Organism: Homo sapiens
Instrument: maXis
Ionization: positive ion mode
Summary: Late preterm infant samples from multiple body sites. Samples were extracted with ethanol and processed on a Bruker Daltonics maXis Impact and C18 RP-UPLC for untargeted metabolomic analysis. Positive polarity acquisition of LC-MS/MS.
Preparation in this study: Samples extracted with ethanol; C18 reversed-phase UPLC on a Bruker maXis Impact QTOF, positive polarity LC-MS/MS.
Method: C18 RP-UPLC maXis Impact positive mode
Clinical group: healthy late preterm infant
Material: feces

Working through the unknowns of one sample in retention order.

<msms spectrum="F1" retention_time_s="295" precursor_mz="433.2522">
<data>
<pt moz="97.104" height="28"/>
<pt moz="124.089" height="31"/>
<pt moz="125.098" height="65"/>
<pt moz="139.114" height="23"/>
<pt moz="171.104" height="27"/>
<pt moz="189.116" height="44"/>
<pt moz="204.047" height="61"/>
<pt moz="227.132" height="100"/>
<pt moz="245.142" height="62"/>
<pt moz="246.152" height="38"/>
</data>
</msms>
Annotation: Low-mass fragments fit 139.114 C9H15O+.

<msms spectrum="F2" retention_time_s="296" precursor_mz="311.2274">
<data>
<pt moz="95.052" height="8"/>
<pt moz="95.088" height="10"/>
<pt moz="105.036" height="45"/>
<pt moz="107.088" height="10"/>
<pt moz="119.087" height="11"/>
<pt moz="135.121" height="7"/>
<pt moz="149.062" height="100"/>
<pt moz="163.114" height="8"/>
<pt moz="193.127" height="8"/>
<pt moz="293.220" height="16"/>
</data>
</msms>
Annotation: Neutral losses: H2O to 293.220.

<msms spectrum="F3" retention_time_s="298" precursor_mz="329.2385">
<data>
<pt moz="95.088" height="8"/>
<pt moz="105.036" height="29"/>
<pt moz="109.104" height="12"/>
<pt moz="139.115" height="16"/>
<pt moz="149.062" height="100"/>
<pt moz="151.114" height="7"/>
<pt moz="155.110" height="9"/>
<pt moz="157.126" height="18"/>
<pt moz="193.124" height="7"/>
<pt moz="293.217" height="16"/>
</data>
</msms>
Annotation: Neutral losses: 2 H2O to 293.217.

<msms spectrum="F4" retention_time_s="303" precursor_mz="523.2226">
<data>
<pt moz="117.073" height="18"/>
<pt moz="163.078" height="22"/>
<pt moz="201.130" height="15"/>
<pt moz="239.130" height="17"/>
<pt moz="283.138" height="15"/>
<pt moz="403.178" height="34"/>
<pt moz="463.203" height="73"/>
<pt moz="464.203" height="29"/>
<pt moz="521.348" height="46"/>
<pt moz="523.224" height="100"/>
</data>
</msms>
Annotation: Neutral losses: C2H4O2 to 463.203.

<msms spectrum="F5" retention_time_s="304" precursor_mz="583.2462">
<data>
<pt moz="143.088" height="24"/>
<pt moz="201.131" height="34"/>
<pt moz="343.155" height="12" label="C20H23O5+"/>
<pt moz="355.270" height="11"/>
<pt moz="403.179" height="25" label="C22H27O7+"/>
<pt moz="463.202" height="46" label="C24H31O9+"/>
<pt moz="464.204" height="11"/>
<pt moz="523.223" height="85" label="C26H35O11+ (loss of C2H4O2)"/>
<pt moz="524.225" height="25"/>
<pt moz="583.245" height="100" label="precursor"/>
</data>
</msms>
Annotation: Ion formula probably C28H39O13+. A better scan would help confirm this.

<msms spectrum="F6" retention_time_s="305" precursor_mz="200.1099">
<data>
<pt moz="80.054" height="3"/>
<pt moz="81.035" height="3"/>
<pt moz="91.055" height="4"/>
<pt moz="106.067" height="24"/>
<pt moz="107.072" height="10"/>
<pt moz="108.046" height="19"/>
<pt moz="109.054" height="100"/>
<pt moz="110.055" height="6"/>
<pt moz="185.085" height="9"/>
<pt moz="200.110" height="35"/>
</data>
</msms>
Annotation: Candidate ion formulas, none certain: C10H18NOS+, score 0.48.

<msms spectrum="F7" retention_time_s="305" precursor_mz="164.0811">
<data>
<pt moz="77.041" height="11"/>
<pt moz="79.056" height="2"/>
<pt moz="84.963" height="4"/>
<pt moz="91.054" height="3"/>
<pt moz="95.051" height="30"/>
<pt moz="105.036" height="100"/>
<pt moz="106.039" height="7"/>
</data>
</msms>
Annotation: Ion formula probably C8H10N3O+. Some main peaks are unassigned, so the spectrum may be mixed.

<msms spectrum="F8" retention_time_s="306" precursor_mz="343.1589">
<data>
<pt moz="105.035" height="100" label="C7H5O+"/>
<pt moz="106.038" height="14"/>
<pt moz="109.067" height="8" label="C7H9O+"/>
<pt moz="119.087" height="5" label="C9H11+"/>
<pt moz="133.104" height="6"/>
<pt moz="135.083" height="7"/>
<pt moz="149.059" height="7"/>
<pt moz="163.077" height="94"/>
<pt moz="164.079" height="10"/>
<pt moz="197.015" height="8" label="C13H6Cl+"/>
</data>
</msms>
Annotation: Ion formula probably C20H24ClN2O+. A better scan would help confirm this.

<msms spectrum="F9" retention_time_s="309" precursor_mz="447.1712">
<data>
<pt moz="105.035" height="18" label="C7H5O+"/>
<pt moz="149.026" height="24"/>
<pt moz="149.062" height="100" label="C9H9O2+"/>
<pt moz="150.064" height="10"/>
<pt moz="163.077" height="8" label="C10H11O2+"/>
<pt moz="193.089" height="5" label="C11H13O3+"/>
<pt moz="227.131" height="2"/>
<pt moz="229.070" height="7" label="C10H13O6+"/>
<pt moz="327.145" height="7" label="C16H23O7+"/>
<pt moz="445.240" height="2"/>
</data>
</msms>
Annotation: Ion formula probably C23H27O9+. Another ion of the same compound would help confirm this.

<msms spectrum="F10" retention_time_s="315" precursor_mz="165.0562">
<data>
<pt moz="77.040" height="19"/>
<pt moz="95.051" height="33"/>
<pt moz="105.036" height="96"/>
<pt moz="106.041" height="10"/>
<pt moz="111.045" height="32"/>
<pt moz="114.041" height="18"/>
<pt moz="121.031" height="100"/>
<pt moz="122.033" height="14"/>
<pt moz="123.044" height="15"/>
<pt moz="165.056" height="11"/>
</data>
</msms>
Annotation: Ion formula C9H9O3+; adduct and structure open. Some main peaks are unassigned, so the spectrum may be mixed.

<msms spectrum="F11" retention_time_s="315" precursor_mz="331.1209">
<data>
<pt moz="95.051" height="1"/>
<pt moz="105.035" height="32" label="C7H5O+"/>
<pt moz="106.038" height="2"/>
<pt moz="121.030" height="29" label="C7H5O2+"/>
<pt moz="122.033" height="3"/>
<pt moz="149.061" height="100" label="C9H9O2+"/>
<pt moz="150.065" height="10"/>
<pt moz="165.056" height="64" label="C9H9O3+"/>
<pt moz="166.059" height="4"/>
<pt moz="215.026" height="1"/>
</data>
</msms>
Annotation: Ion C18H19O6+, likely [M+H]+ of C18H18O6; structure open. Likely class: Benzene and substituted derivatives. A better scan would help confirm this.
Structure candidates for C18H18O6 [M+H]+, most likely first: O=C(OCCOCCOC(=O)c1ccc(O)cc1)c1ccccc1 (in silico) (0.14); O=C(OCCOCCOC(=O)c1ccccc1O)c1ccccc1 (in silico) (0.05); other (0.81)

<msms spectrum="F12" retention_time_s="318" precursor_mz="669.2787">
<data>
<pt moz="169.102" height="14" label="C13H13+"/>
<pt moz="227.144" height="26" label="C16H19O+"/>
<pt moz="369.171" height="9" label="C20H26NaO5+"/>
<pt moz="429.192" height="12"/>
<pt moz="489.212" height="18" label="C24H34NaO9+"/>
<pt moz="549.236" height="33"/>
<pt moz="550.240" height="11"/>
<pt moz="609.257" height="62"/>
<pt moz="610.261" height="21"/>
<pt moz="669.279" height="100" label="precursor"/>
</data>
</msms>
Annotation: Ion formula probably C30H46NaO15+.

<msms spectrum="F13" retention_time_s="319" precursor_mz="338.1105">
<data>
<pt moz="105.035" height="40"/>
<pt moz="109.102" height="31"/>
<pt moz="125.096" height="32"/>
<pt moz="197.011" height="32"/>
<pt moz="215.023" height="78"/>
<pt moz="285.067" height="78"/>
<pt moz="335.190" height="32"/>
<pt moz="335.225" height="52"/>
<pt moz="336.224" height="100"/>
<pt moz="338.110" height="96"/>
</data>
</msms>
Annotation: Ion formula probably C18H18NaO5+. What was isolated is the M+1 isotope of that ion.

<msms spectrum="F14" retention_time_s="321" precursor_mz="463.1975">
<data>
<pt moz="105.034" height="1" label="C7H5O+"/>
<pt moz="149.062" height="1" label="C9H9O2+"/>
<pt moz="233.080" height="3"/>
<pt moz="234.079" height="1"/>
<pt moz="347.113" height="19" label="C16H20NaO7+"/>
<pt moz="348.114" height="4"/>
<pt moz="349.120" height="1"/>
<pt moz="461.172" height="1"/>
<pt moz="461.292" height="2"/>
<pt moz="463.197" height="100" label="precursor"/>
</data>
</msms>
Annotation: Ion formula probably C22H32NaO9+.

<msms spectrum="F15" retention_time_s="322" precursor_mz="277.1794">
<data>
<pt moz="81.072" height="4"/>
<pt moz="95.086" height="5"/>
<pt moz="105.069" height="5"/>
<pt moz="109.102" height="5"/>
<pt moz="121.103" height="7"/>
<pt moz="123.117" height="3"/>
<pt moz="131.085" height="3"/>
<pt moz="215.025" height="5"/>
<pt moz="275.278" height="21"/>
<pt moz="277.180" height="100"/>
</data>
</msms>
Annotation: Ion formula probably C17H25O3+. A better scan would help confirm this.

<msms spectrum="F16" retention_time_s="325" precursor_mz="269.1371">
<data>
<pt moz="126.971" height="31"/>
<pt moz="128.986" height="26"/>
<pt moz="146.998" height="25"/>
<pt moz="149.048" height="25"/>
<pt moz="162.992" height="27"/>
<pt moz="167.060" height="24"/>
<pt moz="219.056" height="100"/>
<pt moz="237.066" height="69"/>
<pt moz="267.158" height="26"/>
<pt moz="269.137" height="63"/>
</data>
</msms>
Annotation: Likely calcium adduct ion: CaC8H25N2O5+.

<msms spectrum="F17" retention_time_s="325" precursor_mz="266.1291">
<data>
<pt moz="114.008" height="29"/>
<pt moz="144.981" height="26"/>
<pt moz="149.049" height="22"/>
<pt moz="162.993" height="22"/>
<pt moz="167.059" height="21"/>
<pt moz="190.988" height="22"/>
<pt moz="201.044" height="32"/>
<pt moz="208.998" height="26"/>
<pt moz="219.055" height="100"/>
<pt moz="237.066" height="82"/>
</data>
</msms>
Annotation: No annotation.

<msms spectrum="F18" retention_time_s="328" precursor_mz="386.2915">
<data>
<pt moz="81.071" height="16" label="C6H9+"/>
<pt moz="83.087" height="10" label="C6H11+"/>
<pt moz="95.086" height="60" label="C7H11+"/>
<pt moz="97.101" height="9" label="C7H13+"/>
<pt moz="109.102" height="60" label="C8H13+"/>
<pt moz="123.117" height="12" label="C9H15+"/>
<pt moz="144.102" height="21" label="C7H14NO2+"/>
<pt moz="165.164" height="26" label="C12H21+"/>
<pt moz="183.175" height="33" label="C12H23O+"/>
<pt moz="386.293" height="100" label="precursor"/>
</data>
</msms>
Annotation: Ion C21H40NO5+, likely [M+H]+ of C21H39NO5; structure open.

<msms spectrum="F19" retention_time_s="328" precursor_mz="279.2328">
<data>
<pt moz="91.054" height="19" label="C7H7+"/>
<pt moz="93.071" height="24" label="C7H9+"/>
<pt moz="95.086" height="18" label="C7H11+"/>
<pt moz="105.034" height="18" label="C7H5O+"/>
<pt moz="107.086" height="15" label="C8H11+"/>
<pt moz="109.102" height="12" label="C8H13+"/>
<pt moz="121.102" height="16" label="C9H13+"/>
<pt moz="133.103" height="13" label="C10H13+"/>
<pt moz="135.116" height="10" label="C10H15+"/>
<pt moz="277.178" height="100"/>
</data>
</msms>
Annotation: Ion C18H31O2+, likely [M+H]+ of C18H30O2; structure open.

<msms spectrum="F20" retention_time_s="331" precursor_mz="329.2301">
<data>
<pt moz="81.072" height="3"/>
<pt moz="105.034" height="31" label="C7H5O+"/>
<pt moz="119.048" height="4"/>
<pt moz="123.117" height="3"/>
<pt moz="135.116" height="4"/>
<pt moz="147.043" height="4" label="C9H7O2+"/>
<pt moz="149.060" height="100" label="C9H9O2+"/>
<pt moz="150.064" height="4"/>
<pt moz="265.216" height="8" label="C17H29O2+ (loss of CH2O2 + H2O)"/>
<pt moz="329.230" height="48" label="precursor"/>
</data>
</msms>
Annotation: Ion formula probably C18H33O5+. Another ion of the same compound would help confirm this.

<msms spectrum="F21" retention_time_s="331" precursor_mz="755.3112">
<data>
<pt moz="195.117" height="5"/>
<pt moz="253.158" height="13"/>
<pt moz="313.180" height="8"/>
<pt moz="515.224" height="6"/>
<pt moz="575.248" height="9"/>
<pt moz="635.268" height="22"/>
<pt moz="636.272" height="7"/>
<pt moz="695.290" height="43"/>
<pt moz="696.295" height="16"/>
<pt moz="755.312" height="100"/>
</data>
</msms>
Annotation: Neutral losses: C2H4O2 to 695.290, C6H12O6 to 575.248.

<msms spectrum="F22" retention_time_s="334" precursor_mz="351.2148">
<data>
<pt moz="105.034" height="13" label="C7H5O+"/>
<pt moz="121.101" height="7" label="C9H13+"/>
<pt moz="163.076" height="19" label="C10H11O2+"/>
<pt moz="197.010" height="7"/>
<pt moz="215.022" height="11"/>
<pt moz="291.193" height="14" label="C18H27O3+ (loss of C2H4O2)"/>
<pt moz="333.208" height="7" label="C20H29O4+ (loss of H2O)"/>
<pt moz="349.200" height="13"/>
<pt moz="349.238" height="10"/>
<pt moz="351.214" height="100" label="precursor"/>
</data>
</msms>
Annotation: Ion formula C20H31O5+; adduct and structure open. A better scan would help confirm this.

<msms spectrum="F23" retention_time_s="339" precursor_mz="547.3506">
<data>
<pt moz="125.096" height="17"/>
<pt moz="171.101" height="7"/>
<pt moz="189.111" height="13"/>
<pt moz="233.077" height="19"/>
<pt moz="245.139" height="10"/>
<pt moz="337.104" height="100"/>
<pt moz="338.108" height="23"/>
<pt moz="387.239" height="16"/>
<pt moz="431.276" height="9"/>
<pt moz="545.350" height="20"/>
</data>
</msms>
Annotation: Ion formula probably C28H51O10+. A better scan would help confirm this. Some main peaks are unassigned, so the spectrum may be mixed.

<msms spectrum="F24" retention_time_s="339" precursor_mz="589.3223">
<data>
<pt moz="125.095" height="43" label="C8H13O+"/>
<pt moz="171.102" height="39" label="C9H15O3+"/>
<pt moz="189.111" height="51" label="C9H17O4+"/>
<pt moz="213.111" height="51" label="C11H17O4+"/>
<pt moz="227.127" height="100" label="C12H19O4+"/>
<pt moz="245.137" height="21" label="C12H21O5+"/>
<pt moz="383.207" height="47" label="C20H31O7+"/>
<pt moz="397.223" height="29" label="C21H33O7+"/>
<pt moz="401.216" height="59" label="C20H33O8+"/>
<pt moz="415.231" height="25" label="C21H35O8+"/>
</data>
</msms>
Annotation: Ion formula probably C29H49O12+.

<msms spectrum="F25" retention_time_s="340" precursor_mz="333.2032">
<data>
<pt moz="95.086" height="2"/>
<pt moz="105.034" height="27" label="C7H5O+"/>
<pt moz="106.034" height="3"/>
<pt moz="149.060" height="100" label="C9H9O2+"/>
<pt moz="150.063" height="11"/>
<pt moz="197.013" height="3"/>
<pt moz="215.022" height="3"/>
<pt moz="237.070" height="2"/>
<pt moz="285.065" height="2"/>
<pt moz="333.201" height="5"/>
</data>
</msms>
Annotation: Ion formula probably C20H29O4+. A better scan would help confirm this.

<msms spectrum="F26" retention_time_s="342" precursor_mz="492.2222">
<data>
<pt moz="105.032" height="11" label="C7H5O+"/>
<pt moz="149.022" height="8" label="C8H5O3+"/>
<pt moz="149.059" height="100" label="C9H9O2+"/>
<pt moz="150.062" height="13"/>
<pt moz="163.075" height="9" label="C10H11O2+"/>
<pt moz="193.048" height="3"/>
<pt moz="193.085" height="6" label="C11H13O3+"/>
<pt moz="233.078" height="25"/>
<pt moz="277.065" height="3"/>
<pt moz="381.092" height="24"/>
</data>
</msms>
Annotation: Ion C25H34NO9+, likely [M+NH4]+ of C25H30O9; structure open. Likely class: Benzene and substituted derivatives. Another ion of the same compound would help confirm this.

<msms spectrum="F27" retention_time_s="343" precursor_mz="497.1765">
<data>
<pt moz="129.052" height="6" label="C4H10NaO3+"/>
<pt moz="233.077" height="23" label="C11H14NaO4+"/>
<pt moz="234.081" height="3"/>
<pt moz="261.109" height="5" label="C13H18NaO4+"/>
<pt moz="277.067" height="19" label="C12H14NaO6+"/>
<pt moz="278.069" height="2"/>
<pt moz="375.142" height="2"/>
<pt moz="381.094" height="20" label="C19H18NaO7+"/>
<pt moz="382.096" height="5"/>
<pt moz="497.177" height="100" label="precursor"/>
</data>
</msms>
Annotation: Ion C25H30NaO9+, likely [M+Na]+ of C25H30O9; structure open.

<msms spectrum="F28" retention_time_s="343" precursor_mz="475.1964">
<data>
<pt moz="105.033" height="30" label="C7H5O+"/>
<pt moz="149.023" height="21" label="C8H5O3+"/>
<pt moz="149.059" height="100" label="C9H9O2+"/>
<pt moz="150.063" height="11"/>
<pt moz="161.035" height="12"/>
<pt moz="163.075" height="74" label="C10H11O2+"/>
<pt moz="257.099" height="14" label="C19H13O+"/>
<pt moz="355.168" height="18"/>
<pt moz="415.185" height="21"/>
<pt moz="473.306" height="8"/>
</data>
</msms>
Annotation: Ion C25H31O9+, likely [M+H]+ of C25H30O9; structure open. Likely class: Benzene and substituted derivatives. Another ion of the same compound would help confirm this.

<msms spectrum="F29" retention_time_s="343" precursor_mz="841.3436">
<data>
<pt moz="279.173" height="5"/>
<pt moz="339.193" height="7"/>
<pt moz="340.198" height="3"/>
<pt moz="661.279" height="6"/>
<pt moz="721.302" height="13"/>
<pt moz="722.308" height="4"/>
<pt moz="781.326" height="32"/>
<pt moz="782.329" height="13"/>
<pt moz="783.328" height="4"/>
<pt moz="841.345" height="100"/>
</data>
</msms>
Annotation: Neutral losses: C2H4O2 to 781.326, C6H12O6 to 661.279.

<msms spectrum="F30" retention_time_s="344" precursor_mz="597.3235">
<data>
<pt moz="211.094" height="6" label="C9H16NaO4+"/>
<pt moz="227.127" height="7"/>
<pt moz="337.102" height="3"/>
<pt moz="387.235" height="4"/>
<pt moz="407.055" height="6"/>
<pt moz="409.219" height="20"/>
<pt moz="410.219" height="6"/>
<pt moz="437.214" height="9" label="C21H34NaO8+"/>
<pt moz="595.344" height="14"/>
<pt moz="597.322" height="100" label="precursor"/>
</data>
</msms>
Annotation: Ion formula probably C29H50NaO11+.
